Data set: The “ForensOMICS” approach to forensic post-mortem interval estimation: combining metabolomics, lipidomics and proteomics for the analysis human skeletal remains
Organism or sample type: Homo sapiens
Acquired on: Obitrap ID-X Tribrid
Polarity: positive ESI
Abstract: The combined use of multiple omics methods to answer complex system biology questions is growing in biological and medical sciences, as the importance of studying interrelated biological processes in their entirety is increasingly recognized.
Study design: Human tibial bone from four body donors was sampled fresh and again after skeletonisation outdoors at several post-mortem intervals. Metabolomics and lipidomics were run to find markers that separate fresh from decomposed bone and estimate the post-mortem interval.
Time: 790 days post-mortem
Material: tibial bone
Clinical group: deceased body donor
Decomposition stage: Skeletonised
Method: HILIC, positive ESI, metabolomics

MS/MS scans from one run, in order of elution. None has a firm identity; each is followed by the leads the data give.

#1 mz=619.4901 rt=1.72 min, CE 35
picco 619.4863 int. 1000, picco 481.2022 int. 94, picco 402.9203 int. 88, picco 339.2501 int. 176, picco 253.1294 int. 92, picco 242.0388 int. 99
Tentative composition C36H68NaO6+. A better scan would help confirm this.

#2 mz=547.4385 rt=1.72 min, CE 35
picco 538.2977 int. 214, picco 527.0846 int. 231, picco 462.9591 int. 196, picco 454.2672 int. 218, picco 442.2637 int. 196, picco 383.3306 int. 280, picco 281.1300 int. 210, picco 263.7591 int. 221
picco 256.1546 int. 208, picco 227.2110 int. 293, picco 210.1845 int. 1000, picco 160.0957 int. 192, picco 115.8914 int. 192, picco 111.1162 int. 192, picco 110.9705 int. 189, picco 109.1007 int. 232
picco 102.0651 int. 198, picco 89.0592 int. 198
No annotation.

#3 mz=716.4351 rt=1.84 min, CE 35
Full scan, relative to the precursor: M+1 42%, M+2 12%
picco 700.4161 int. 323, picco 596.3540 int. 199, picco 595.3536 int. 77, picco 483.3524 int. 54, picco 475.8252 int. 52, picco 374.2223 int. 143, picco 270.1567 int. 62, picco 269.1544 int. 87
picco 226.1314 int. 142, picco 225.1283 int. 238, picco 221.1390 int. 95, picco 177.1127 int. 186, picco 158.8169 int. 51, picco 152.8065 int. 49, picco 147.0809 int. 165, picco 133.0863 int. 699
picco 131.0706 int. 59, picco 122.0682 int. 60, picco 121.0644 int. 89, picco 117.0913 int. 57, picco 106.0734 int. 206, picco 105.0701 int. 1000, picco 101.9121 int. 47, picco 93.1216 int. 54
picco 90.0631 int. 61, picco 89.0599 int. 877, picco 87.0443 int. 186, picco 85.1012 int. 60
Tentative composition C40H62NO10+. Confidence 0.57.
Assigned peaks: 85.1012: C6H13+ | 87.0443: C4H7O2+ | 105.0701: C8H9+ | 117.0913: C6H13O2+ | 121.0644: C8H9O+ | 131.0706: C6H11O3+ | 374.2223: C26H30O2+• | 596.3540: C35H50NO7+ | 700.4161: C40H60O10+•

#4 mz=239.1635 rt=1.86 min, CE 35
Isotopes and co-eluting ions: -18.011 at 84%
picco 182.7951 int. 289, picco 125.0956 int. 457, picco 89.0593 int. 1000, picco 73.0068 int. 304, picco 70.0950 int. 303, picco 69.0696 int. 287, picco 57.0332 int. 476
Tentative composition C14H23O3+. Confidence 0.78.
Assigned peaks: 57.0332: C3H5O+ | 69.0696: C5H9+ | 125.0956: C8H13O+
Ranked candidates for C14H22O3 [M+H]+: CCC(=O)C(C)C1=C(C)C(=O)C(C)C(CC)O1 0.16 | not listed 0.84

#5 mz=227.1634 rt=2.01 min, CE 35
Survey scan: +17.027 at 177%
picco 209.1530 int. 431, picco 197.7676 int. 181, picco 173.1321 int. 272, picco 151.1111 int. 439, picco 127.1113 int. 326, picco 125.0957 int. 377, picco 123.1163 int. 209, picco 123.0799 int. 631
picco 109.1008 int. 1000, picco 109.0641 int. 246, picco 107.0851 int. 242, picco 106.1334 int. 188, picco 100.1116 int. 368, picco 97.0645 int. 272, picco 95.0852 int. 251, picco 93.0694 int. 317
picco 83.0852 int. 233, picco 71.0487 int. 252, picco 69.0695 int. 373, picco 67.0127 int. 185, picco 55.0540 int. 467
Ion C13H23O3+, likely [M+H]+ of C13H22O3; structure open. Confidence 0.84.
Assigned peaks: 55.0540: C4H7+ | 69.0695: C5H9+ | 71.0487: C4H7O+ | 83.0852: C6H11+ | 93.0694: C7H9+ | 95.0852: C7H11+ | 97.0645: C6H9O+ | 107.0851: C8H11+ | 109.0641: C7H9O+ | 109.1008: C8H13+ | 123.0799: C8H11O+ | 123.1163: C9H15+ | 125.0957: C8H13O+ | 127.1113: C8H15O+ | 151.1111: C10H15O+ | 173.1321: C13H17+ | 209.1530: C13H21O2+

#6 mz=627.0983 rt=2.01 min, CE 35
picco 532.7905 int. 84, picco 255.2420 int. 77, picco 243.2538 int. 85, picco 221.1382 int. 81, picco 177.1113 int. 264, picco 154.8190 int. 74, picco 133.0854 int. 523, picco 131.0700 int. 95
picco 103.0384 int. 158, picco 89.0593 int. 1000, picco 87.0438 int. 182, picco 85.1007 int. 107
No annotation. The spectrum may be mixed.

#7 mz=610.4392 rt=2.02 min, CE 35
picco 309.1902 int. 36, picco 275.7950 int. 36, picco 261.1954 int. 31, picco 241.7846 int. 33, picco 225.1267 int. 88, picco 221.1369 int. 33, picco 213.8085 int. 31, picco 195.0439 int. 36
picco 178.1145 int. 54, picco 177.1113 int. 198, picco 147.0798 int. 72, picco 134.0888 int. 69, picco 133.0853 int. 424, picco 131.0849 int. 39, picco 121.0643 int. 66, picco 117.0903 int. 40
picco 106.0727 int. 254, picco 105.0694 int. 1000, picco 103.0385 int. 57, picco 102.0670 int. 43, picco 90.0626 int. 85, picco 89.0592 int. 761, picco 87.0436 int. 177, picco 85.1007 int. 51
Unassigned.

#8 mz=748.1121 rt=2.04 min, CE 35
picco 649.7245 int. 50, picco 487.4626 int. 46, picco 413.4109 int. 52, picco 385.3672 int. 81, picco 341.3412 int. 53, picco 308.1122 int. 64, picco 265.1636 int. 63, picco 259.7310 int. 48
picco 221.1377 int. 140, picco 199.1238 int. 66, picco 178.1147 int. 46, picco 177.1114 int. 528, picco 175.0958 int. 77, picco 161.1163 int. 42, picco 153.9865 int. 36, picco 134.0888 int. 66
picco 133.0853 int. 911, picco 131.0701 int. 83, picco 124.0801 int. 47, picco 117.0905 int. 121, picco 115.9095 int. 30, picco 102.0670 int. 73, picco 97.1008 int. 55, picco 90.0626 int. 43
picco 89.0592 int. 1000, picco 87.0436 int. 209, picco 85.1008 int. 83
Candidate ion formulas, none certain: C35H26NO18+ (77% of fragment height).

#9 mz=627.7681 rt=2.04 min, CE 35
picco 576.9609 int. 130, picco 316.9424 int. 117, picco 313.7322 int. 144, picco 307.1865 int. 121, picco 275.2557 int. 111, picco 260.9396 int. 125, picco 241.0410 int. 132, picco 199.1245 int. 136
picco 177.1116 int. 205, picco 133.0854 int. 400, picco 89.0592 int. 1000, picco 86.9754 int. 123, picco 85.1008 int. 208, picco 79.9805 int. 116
Not annotated.

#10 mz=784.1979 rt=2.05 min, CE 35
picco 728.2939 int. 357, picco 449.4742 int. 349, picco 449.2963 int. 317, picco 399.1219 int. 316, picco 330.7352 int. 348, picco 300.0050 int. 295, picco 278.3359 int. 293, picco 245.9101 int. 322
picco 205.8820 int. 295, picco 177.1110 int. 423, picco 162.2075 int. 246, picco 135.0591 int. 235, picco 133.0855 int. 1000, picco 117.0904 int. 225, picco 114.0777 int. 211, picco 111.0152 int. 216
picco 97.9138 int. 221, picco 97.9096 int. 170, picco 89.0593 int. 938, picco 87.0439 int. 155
Not annotated.

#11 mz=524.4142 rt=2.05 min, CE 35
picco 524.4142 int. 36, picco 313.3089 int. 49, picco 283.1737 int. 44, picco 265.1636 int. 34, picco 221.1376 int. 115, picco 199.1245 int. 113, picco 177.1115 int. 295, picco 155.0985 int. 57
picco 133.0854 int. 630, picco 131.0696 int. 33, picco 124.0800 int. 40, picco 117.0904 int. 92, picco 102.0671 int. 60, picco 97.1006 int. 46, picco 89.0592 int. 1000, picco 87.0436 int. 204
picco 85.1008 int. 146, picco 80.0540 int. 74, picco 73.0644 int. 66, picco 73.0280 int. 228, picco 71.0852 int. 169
Ion C27H58NO8+, likely [M+NH4]+ of C27H54O8; structure open. Likely class: Carboxylic acids and derivatives. Confidence 0.89.
Assigned peaks: 71.0852: C5H11+ | 73.0280: C3H5O2+ | 73.0644: C4H9O+ | 85.1008: C6H13+ | 87.0436: C4H7O2+ | 97.1006: C7H13+ | 117.0904: C6H13O2+ | 283.1737: C12H27O7+ | 313.3089: C20H41O2+ | 524.4142: C27H58NO8+ (precursor)
Ranked candidates for C27H54O8 [M+NH4]+: CCCCCCCCCCCCCCOCCOCCOCCOCCOCCOCCOC=O (in silico) 0.14 | not listed 0.86

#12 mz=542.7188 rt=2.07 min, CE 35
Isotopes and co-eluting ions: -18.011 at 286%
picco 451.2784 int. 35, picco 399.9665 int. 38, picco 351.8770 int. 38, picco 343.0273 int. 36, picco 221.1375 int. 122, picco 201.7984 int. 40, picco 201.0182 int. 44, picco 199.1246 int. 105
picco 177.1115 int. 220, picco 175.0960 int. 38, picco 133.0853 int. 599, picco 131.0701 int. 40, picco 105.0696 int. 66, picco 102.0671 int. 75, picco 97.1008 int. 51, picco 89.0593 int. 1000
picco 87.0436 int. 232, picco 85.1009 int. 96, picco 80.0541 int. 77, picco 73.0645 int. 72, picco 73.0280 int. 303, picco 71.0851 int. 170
Likely multiply charged ion. This ion alone may not settle the call. Confidence 0.90.

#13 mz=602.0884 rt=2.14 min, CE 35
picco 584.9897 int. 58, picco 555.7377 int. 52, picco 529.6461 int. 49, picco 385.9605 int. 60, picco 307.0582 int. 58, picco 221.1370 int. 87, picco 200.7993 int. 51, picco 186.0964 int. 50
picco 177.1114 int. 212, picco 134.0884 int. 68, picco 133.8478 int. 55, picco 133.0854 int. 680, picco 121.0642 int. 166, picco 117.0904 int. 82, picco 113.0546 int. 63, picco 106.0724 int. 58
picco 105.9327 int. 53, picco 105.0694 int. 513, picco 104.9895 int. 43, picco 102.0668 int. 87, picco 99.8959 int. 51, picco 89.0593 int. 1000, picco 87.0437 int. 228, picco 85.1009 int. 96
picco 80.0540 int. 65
Candidate ion formulas, none certain: C28H21NNaO13+ (71% of fragment height); C23H25NO16P+ (74% of fragment height). The spectrum may be mixed.

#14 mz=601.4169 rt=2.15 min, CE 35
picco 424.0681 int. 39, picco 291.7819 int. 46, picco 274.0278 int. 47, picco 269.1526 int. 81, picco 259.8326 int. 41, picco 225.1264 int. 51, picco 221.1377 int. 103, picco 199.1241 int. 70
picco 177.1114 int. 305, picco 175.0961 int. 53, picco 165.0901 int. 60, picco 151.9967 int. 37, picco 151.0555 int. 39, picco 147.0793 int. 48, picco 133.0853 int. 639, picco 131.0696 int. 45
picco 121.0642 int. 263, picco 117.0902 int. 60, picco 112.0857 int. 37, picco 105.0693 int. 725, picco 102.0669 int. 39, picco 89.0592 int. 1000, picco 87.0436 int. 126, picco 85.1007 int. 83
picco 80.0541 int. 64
Unknown. The spectrum may be mixed.

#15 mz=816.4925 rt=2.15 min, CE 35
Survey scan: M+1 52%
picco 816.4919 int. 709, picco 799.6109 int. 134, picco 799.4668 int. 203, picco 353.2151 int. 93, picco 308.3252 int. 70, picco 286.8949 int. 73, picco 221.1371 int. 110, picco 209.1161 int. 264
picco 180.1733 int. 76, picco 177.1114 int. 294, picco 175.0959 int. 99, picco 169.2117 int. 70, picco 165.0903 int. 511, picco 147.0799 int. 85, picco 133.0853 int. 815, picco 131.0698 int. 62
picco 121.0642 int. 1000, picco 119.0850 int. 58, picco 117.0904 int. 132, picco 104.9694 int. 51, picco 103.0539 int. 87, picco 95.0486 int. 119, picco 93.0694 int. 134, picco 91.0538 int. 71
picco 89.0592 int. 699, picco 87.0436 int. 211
Ion C38H74NO17+, likely [M+NH4]+ of C38H70O17; structure open. Confidence 0.74.
Assigned peaks: 87.0436: C4H7O2+ | 89.0592: C4H9O2+ | 91.0538: C7H7+ | 93.0694: C7H9+ | 95.0486: C6H7O+ | 103.0539: C8H7+ | 117.0904: C6H13O2+ | 119.0850: C9H11+ | 121.0642: C8H9O+ | 131.0698: C6H11O3+ | 133.0853: C6H13O3+ | 147.0799: C10H11O+ | 165.0903: C10H13O2+ | 175.0959: C8H15O4+ | 177.1114: C8H17O4+ | 180.1733: C12H22N+ | 209.1161: C12H17O3+ | 221.1371: C10H21O5+ | 353.2151: C16H33O8+ | 799.4668: C38H71O17+ | 816.4919: C38H74NO17+ (precursor)
Ranked candidates for C38H70O17 [M+NH4]+: OCCOCCOCCOCCOCCOCCOCCOCCOCCOCCOCCOCCOCCOCCOCCOCCOc1ccccc1 (in silico) 0.21 | not listed 0.79

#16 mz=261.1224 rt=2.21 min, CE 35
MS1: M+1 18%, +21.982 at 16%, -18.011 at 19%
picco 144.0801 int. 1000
Tentatively O=C(O)CCC(=O)NCCc1c[nH]c2ccccc12 (C14H16N2O3, [M+H]+). Likely class: Indoles and derivatives. Confidence 0.59.
Assigned peaks: 144.0801: C10H10N+
Ranked candidates for C14H16N2O3 [M+H]+: O=C(O)CCC(=O)NCCc1c[nH]c2ccccc12 0.59 | not listed 0.41

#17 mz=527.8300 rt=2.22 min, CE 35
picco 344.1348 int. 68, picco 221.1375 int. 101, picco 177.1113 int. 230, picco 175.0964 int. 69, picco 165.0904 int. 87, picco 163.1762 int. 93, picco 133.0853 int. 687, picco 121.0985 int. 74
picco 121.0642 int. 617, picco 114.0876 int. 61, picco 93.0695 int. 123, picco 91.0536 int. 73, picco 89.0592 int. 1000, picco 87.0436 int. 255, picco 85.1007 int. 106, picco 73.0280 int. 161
No confident match or formula. The spectrum may be mixed.

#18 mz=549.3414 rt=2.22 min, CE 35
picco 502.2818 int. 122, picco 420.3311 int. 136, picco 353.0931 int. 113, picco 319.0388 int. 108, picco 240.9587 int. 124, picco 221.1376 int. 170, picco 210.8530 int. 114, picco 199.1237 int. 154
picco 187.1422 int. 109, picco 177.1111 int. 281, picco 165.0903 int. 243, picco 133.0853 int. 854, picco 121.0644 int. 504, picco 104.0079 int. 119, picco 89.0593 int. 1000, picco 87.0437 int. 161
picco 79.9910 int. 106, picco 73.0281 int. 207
Likely multiply charged ion. This ion alone may not settle the call. Confidence 0.90. The spectrum may be mixed.

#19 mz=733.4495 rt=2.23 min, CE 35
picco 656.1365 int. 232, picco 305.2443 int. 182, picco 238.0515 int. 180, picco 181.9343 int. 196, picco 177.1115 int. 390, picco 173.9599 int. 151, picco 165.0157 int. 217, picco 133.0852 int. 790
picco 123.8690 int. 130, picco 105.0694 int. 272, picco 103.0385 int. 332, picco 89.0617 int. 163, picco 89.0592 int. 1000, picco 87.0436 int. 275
Unknown. The spectrum may be mixed.
